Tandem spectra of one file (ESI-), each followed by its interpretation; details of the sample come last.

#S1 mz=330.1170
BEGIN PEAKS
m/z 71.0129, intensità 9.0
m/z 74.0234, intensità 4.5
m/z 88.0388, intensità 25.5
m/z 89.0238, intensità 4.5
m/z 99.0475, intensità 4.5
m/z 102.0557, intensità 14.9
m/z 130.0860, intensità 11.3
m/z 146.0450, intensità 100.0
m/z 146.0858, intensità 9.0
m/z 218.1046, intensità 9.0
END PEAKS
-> By mass alone: 102.0557 C4H8NO2-, 71.0129 C3H3O2-. No confident formula. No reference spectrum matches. Observed at 4.5 min.

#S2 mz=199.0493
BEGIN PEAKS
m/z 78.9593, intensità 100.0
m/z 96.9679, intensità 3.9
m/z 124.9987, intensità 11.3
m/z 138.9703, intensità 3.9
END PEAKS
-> Tentative composition C4H12N2O5P-. Observed at 4.5 min.
Fragment ions: m/z 78.9593 O3P-

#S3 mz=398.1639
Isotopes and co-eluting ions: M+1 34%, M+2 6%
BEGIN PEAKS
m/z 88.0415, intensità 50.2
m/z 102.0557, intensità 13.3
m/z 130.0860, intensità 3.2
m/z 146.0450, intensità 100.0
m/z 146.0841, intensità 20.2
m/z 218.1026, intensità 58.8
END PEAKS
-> By mass alone: 102.0557 C4H8NO2-, 88.0415 C3H6NO2-. No confident formula. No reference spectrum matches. Observed at 4.5 min.

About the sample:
Organism: Homo sapiens
Instrument: ABI Sciex 6600 TripleTOF
Study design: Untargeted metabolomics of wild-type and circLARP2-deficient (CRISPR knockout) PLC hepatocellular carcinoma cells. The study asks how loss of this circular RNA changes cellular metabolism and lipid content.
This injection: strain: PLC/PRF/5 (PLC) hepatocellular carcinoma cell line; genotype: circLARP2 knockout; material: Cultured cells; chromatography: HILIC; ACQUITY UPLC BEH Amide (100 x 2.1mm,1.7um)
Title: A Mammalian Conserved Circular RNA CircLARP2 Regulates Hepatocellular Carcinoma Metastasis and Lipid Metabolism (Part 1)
